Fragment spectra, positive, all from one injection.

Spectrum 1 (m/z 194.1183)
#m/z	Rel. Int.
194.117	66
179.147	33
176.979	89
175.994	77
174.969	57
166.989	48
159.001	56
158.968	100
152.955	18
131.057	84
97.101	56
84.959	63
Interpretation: Best ion formula, uncertain: C11H16NO2+. This scan alone may not settle the call. Much of the strong signal is not assigned to this ion. Elutes at 1.6 min.

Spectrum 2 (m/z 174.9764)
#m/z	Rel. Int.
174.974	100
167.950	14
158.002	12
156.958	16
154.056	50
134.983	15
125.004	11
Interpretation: Likely inorganic or metal-containing ion. This scan alone may not settle the call. Confidence 0.76. Elutes at 1.8 min.

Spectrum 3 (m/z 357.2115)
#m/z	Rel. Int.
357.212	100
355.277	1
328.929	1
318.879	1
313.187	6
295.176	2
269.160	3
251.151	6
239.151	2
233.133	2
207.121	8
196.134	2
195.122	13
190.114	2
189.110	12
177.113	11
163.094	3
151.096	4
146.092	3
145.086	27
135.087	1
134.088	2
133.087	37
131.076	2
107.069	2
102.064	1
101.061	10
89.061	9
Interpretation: Likely formula C15H32O9 ([M+H]+, ion C15H33O9+). Confidence 0.74. Elutes at 2.2 min.
Fragment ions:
357.212: C15H33O9+ precursor
313.187: C13H29O8+ (loss of C2H4O)
295.176: C13H27O7+ (loss of C2H6O2)
269.160: C11H25O7+ (loss of C4H8O2)
251.151: C11H23O6+
239.151: C10H23O6+
207.121: C9H19O5+
195.122: C8H19O5+
189.110: C9H17O4+
177.113: C8H17O4+
151.096: C6H15O4+
145.086: C7H13O3+
133.087: C6H13O3+
107.069: C4H11O3+
101.061: C5H9O2+
89.061: C4H9O2+

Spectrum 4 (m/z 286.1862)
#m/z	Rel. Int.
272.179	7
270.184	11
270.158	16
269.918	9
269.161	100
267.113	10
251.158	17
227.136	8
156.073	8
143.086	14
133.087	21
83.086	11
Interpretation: Likely formula C11H24O7 ([M+NH4]+, ion C11H28NO7+). This scan alone may not settle the call. Confidence 0.92. Elutes at 1.8 min.
Fragment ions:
270.158: C10H24NO7+ (loss of CH4)
269.161: C11H25O7+ (loss of NH3)
143.086: C11H11+
133.087: C6H13O3+
83.086: C6H11+
Ranked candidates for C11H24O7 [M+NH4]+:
0.24 1,3-bis[2-(2-hydroxyethoxy)ethoxy]propan-2-ol, OCCOCCOCC(O)COCCOCCO
0.09 OCCOCC(CO)(COCCO)COCCO
0.04 COCC(O)COCC(O)COCC(O)COC
0.04 COCC(CO)(CO)COCC(CO)(CO)CO
0.03 OCCOCCOCCOCC(CO)(CO)CO
0.56 not listed

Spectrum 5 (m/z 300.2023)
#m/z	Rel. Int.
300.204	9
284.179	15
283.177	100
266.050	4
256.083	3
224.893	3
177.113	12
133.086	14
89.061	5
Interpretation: Best ion formula, uncertain: C12H30NO7+. This ion alone may not settle the call. Confidence 0.86. Elutes at 2.1 min.
Fragment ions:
300.204: C12H30NO7+ precursor
283.177: C12H27O7+ (loss of NH3)
133.086: C6H13O3+
89.061: C4H9O2+

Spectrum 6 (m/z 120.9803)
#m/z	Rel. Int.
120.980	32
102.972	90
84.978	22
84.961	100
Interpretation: Likely inorganic or metal-containing ion. This scan alone may not settle the call. Confidence 0.76. Elutes at 2.0 min.

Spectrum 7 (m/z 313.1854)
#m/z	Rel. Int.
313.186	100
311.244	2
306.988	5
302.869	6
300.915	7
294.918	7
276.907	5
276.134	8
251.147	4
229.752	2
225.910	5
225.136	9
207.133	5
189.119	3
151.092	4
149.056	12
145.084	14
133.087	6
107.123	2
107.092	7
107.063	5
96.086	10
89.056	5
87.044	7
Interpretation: Best ion formula, uncertain: C13H29O8+. Elutes at 1.9 min.

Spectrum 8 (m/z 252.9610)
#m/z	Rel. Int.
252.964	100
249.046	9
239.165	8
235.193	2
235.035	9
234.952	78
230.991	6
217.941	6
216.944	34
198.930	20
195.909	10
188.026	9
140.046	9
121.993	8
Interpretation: Likely inorganic or metal-containing ion. Confidence 0.80. Elutes at 1.8 min.

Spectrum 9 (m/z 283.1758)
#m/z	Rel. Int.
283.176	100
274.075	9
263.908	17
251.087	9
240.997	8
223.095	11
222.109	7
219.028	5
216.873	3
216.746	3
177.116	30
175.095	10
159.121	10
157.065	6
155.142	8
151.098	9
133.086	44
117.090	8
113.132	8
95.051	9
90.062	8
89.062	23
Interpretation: [M+H]+ of C12H26O7; probably Hexaethylene glycol, OCCOCCOCCOCCOCCOCCO or a near isomer. Elutes at 2.1 min.

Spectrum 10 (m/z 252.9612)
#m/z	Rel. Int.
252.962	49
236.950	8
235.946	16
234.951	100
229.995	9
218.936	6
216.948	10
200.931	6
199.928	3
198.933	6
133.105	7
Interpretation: Likely inorganic or metal-containing ion. Confidence 0.80. Elutes at 1.7 min.

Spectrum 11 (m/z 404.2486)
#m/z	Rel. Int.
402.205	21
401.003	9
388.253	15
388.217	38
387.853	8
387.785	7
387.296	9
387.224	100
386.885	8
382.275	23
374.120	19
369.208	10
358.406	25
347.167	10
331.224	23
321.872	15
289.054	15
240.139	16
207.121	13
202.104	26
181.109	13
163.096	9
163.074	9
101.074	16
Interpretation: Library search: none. Candidate ion formulas, none certain: C20H38NO5S+ (score 0.09, explains 52%). Precursor loses NH3 to 387.224. Elutes at 2.2 min.

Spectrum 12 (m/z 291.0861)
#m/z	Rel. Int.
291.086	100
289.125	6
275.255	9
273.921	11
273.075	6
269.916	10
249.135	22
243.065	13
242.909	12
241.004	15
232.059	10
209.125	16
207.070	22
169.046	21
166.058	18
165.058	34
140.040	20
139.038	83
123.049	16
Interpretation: Likely formula C15H14O6 ([M+H]+, ion C15H15O6+). Elutes at 2.0 min.

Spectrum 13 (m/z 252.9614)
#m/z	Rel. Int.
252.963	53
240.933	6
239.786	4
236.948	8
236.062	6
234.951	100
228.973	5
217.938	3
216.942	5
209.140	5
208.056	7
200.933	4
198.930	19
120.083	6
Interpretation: Likely inorganic or metal-containing ion. Confidence 0.80. Elutes at 1.8 min.

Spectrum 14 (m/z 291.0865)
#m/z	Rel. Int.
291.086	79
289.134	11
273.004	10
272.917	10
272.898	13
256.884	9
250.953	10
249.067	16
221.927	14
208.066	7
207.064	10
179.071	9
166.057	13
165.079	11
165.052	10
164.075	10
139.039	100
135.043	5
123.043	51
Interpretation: Likely formula C15H14O6 ([M+H]+, ion C15H15O6+). Likely class: Flavonoids. Confidence 0.88. Elutes at 2.0 min.
Fragment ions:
291.086: C15H15O6+ precursor
207.064: C11H11O4+ (loss of C4H4O2)
179.071: C10H11O3+
139.039: C7H7O3+
135.043: C8H7O2+
123.043: C7H7O2+
Ranked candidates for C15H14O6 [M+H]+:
0.29 epicatechin, Oc1cc(O)c2c(c1)OC(c1ccc(O)c(O)c1)C(O)C2
0.03 Robinetinidol, Oc1ccc2c(c1)OC(c1cc(O)c(O)c(O)c1)C(O)C2
0.68 not listed

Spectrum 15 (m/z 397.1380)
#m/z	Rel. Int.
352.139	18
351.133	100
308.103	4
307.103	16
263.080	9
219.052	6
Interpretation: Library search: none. Candidate ion formulas, none certain: C13H25N4O8S+ (score 0.09, explains 82%). Precursor loses CH2O2 to 351.133. Elutes at 1.9 min.

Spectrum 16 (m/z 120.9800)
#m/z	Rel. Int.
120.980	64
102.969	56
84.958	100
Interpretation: Likely inorganic or metal-containing ion. This scan alone may not settle the call. Confidence 0.76. Elutes at 2.0 min.

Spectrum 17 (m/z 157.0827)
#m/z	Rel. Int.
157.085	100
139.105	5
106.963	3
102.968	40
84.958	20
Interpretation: Best ion formula, uncertain: C6H14NaO3+. This scan alone may not settle the call. Elutes at 1.7 min.

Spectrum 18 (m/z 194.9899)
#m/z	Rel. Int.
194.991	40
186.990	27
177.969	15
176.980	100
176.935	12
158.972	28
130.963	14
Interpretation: Ion formula C6H4NaO6+; adduct and structure open. This scan alone may not settle the call. Confidence 0.97. Elutes at 1.7 min.
Ranked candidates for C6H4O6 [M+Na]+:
0.13 Tetrahydroxyquinone, O=C1C(O)=C(O)C(=O)C(O)=C1O
0.08 3,5-dihydroxy-4-oxo-4H-pyran-2-carboxylic acid, O=C(O)c1occ(O)c(=O)c1O
0.79 not listed

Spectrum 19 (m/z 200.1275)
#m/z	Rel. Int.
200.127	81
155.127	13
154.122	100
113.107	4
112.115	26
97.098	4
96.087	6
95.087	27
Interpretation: Likely formula C10H17NO3 ([M+H]+, ion C10H18NO3+). Likely class: Carboxylic acids and derivatives. This scan alone may not settle the call. Confidence 0.89. Elutes at 2.1 min.
Fragment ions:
200.127: C10H18NO3+ precursor
154.122: C9H16NO+ (loss of CH2O2)
95.087: C7H11+

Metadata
Sample origin: Homo sapiens
Acquired on: maXis
Preparation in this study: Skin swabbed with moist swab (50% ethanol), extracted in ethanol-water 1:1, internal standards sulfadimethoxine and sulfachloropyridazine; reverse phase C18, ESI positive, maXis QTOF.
Run details: method: C18 reverse phase, ESI positive, maXis; extract: ethanol-water 1:1; material: facial skin swab; clinical group: healthy
Project: Shiseido skin samples
Tags: skin, beauty products
